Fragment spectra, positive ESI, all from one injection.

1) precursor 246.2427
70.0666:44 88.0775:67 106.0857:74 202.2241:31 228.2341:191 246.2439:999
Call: The ion is C14H32NO2+. A better scan would help confirm this. Retention 5.0 min.

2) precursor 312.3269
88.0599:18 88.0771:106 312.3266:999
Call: The ion is C20H42NO+. A better scan would help confirm this. Retention 9.4 min.

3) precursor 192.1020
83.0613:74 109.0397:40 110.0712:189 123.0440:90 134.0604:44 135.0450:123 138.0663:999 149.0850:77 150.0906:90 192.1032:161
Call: The ion is C11H14NO2+. A better scan would help confirm this. Retention 2.7 min.

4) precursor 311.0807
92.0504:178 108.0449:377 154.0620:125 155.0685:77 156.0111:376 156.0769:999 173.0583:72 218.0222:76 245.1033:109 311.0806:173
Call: Likely Sulfadimethoxine, COc1cc(NS(=O)(=O)c2ccc(N)cc2)nc(OC)n1 (C12H14N4O4S, [M+H]+). Class: Benzene and substituted derivatives. Retention 4.4 min.
Possible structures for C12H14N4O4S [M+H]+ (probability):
Sulfadimethoxine, COc1cc(NS(=O)(=O)c2ccc(N)cc2)nc(OC)n1 0.79
sulphamoprine, COc1cc(OC)nc(NS(=O)(=O)c2ccc(N)cc2)n1 0.09
Sulfadoxine, COc1ncnc(NS(=O)(=O)c2ccc(N)cc2)c1OC 0.05
something else 0.07
Peak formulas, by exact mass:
92.0504 C6H6N+ (*c1ccc(N)cc1)
108.0449 C6H6NO+
154.0620 C6H8N3O2+ (*Nc1cc(OC)nc(OC)n1)
156.0111 C6H6NO2S+ (*S(=O)(=O)c1ccc(N)cc1)
156.0769 C6H10N3O2+ (*Nc1cc(OC)nc(OC)n1)
245.1033 C12H13N4O2+ (H2O2S lost)
311.0806 C12H15N4O4S+ (precursor)

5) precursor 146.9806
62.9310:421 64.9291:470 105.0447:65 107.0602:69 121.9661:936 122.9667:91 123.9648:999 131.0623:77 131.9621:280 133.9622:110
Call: Reads as inorganic or metal-containing ion. Retention 13.2 min.

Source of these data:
Source given for the study: food fermentation metagenome
Acquired on: maXis
Preparation in this study: Standard ethanol extraction of foods; C18 reversed-phase UHPLC on Bruker maXis Impact QTOF, positive polarity data-dependent MS/MS.
Study design: Global FoodOmics study of food samples including chocolate, tea, egg, dairy and others from a plate of fermented or ethanol-extracted foods. Runs are different food items analysed by LC-MS/MS, plus solvent blanks and standards. The design is a survey of food types rather than a treatment comparison.
Sample metadata: extract: ethanol; method: C18 RP-UHPLC, positive mode, maXis Impact
Dataset: GFOP - Food - Plate6 chocolate tea egg
